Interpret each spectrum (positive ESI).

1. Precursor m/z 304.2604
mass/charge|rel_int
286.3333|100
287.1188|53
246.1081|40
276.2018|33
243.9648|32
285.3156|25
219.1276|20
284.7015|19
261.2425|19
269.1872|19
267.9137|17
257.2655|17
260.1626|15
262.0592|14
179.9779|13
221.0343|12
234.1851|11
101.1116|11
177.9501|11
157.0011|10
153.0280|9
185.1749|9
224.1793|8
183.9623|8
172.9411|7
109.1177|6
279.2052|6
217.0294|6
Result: Composition C18H35NNaO+; not identified further. Another ion of the same compound would help confirm this. Elutes at 9.9 min.

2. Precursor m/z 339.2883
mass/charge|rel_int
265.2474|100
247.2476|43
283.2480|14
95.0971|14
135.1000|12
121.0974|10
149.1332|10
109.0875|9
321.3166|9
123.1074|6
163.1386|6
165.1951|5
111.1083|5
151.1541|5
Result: Ion formula probably C21H39O3+. Some main peaks are unassigned, so the spectrum may be mixed. Elutes at 9.8 min.

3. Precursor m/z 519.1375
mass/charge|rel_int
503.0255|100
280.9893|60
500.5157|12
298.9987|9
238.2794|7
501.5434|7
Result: Likely siloxane background ion. A better scan would help confirm this. Elutes at 11.1 min.

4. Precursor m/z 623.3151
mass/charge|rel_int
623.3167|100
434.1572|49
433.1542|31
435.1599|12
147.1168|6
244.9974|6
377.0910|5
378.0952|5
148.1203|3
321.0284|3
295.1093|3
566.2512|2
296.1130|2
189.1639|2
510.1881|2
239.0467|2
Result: Ion formula probably C33H51O7P2+. The selected precursor is its M+2 isotope peak. Elutes at 12.0 min.

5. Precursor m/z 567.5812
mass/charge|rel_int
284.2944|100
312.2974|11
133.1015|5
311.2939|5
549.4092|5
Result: Composition C36H75N2O2+; not identified further. A better scan would help confirm this. Elutes at 11.2 min.

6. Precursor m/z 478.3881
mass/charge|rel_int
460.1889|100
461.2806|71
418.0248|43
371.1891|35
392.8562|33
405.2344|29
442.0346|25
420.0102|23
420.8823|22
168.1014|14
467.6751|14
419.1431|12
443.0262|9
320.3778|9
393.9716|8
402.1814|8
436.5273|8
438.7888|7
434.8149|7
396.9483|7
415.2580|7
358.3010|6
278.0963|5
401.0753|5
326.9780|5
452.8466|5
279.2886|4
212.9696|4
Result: Ion formula probably C29H52NO4+. Some main peaks are unassigned, so the spectrum may be mixed. Elutes at 11.8 min.

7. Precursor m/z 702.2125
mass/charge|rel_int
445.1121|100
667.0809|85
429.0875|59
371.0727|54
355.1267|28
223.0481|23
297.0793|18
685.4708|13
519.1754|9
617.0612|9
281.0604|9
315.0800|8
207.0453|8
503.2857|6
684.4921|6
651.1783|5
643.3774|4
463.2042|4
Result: Likely siloxane background ion. A better scan would help confirm this. Elutes at 11.8 min.

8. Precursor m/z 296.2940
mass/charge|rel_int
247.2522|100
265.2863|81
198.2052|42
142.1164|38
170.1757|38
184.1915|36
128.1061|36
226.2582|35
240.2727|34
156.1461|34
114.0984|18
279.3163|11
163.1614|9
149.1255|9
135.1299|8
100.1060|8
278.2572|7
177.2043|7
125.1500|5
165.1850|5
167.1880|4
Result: Ion formula probably C19H38NO+. Some main peaks are unassigned, so the spectrum may be mixed. Elutes at 9.9 min.

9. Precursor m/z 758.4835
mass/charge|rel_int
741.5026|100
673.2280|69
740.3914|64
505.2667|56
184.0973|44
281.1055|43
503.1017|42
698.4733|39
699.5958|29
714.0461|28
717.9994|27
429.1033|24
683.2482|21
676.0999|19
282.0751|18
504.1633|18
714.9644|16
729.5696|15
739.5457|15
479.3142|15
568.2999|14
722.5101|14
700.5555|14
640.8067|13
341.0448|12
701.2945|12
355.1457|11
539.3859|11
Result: Ion formula probably C44H64N5O6+. Another ion of the same compound would help confirm this. Some main peaks are unassigned, so the spectrum may be mixed. Elutes at 10.6 min.

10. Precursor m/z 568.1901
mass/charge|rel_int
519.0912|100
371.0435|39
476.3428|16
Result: Likely siloxane background ion. A better scan would help confirm this. Elutes at 11.0 min.

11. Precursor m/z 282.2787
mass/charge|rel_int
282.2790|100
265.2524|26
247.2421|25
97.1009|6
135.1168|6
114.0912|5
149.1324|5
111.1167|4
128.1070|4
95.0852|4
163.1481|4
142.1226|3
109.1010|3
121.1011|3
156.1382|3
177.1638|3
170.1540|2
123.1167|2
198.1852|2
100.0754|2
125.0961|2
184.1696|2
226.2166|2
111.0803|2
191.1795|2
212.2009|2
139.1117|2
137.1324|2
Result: Precursor loses NH3 to 265.2524, H2O + NH3 to 247.2421. A weak lead: FA 18:1 amide, C18H35NO, [M+H]+. Elutes at 11.8 min.

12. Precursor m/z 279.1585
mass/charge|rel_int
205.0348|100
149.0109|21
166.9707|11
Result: Ion formula probably C16H23O4+. A better scan would help confirm this. Some main peaks are unassigned, so the spectrum may be mixed. Elutes at 11.4 min.

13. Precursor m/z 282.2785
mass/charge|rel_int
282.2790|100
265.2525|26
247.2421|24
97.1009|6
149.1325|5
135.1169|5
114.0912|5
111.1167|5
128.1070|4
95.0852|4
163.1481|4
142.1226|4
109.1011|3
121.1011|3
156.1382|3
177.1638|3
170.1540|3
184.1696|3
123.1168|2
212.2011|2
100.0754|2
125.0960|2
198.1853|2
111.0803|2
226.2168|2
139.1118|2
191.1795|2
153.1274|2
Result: Precursor loses NH3 to 265.2525, H2O + NH3 to 247.2421. A weak lead: FA 18:1 amide, C18H35NO, [M+H]+. Elutes at 11.5 min.

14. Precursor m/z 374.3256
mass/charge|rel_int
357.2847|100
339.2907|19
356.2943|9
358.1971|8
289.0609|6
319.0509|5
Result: Ion formula probably C21H44NO4+. Elutes at 9.8 min.

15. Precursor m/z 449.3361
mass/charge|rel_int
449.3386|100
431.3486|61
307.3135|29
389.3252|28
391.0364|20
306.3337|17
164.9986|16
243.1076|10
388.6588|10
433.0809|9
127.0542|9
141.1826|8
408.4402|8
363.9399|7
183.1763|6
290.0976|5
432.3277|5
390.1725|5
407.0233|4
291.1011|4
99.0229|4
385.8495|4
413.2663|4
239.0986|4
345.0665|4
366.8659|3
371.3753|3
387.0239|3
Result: Ion formula probably C26H45N2O4+. A better scan would help confirm this. Elutes at 11.3 min.

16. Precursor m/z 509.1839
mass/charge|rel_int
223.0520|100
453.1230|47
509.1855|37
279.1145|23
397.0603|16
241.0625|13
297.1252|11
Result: Likely metal adduct ion. Elutes at 12.0 min.

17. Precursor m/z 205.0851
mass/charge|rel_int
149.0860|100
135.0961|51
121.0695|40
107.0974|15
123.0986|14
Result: Composition C12H13O3+; not identified further. A better scan would help confirm this. Some main peaks are unassigned, so the spectrum may be mixed. Elutes at 9.5 min.

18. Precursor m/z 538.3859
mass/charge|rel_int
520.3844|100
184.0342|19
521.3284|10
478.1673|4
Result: Composition C27H57NO7P+; not identified further. A better scan would help confirm this. Some main peaks are unassigned, so the spectrum may be mixed. Elutes at 10.0 min.

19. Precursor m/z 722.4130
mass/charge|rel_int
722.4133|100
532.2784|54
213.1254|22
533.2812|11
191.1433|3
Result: Tentatively Antioxidant TH-1790, Cc1cc(C(C)(C)C)c(O)c(C)c1Cn1c(=O)n(Cc2c(C)cc(C(C)(C)C)c(O)c2C)c(=O)n(Cc2c(C)cc(C(C)(C)C)c(O)c2C)c1=O (C42H57N3O6, [M+Na]+). Elutes at 10.6 min.
Ranked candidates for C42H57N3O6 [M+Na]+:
- 56% Antioxidant TH-1790, Cc1cc(C(C)(C)C)c(O)c(C)c1Cn1c(=O)n(Cc2c(C)cc(C(C)(C)C)c(O)c2C)c(=O)n(Cc2c(C)cc(C(C)(C)C)c(O)c2C)c1=O
- 4% CCc1cc(Cn2c(=O)n(Cc3cc(CC)c(O)c(C(C)(C)C)c3)c(=O)n(Cc3cc(CC)c(O)c(C(C)(C)C)c3)c2=O)cc(C(C)(C)C)c1O
- 4% CC(C)c1cc(Cn2c(=O)n(Cc3cc(C(C)C)c(O)c(C(C)C)c3)c(=O)n(Cc3cc(C(C)C)c(O)c(C(C)C)c3)c2=O)cc(C(C)C)c1O
- 36% something else

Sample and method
Source: Homo sapiens
Material: plasma
Method: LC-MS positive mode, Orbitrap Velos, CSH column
Extract: modified Folch chloroform/methanol
Data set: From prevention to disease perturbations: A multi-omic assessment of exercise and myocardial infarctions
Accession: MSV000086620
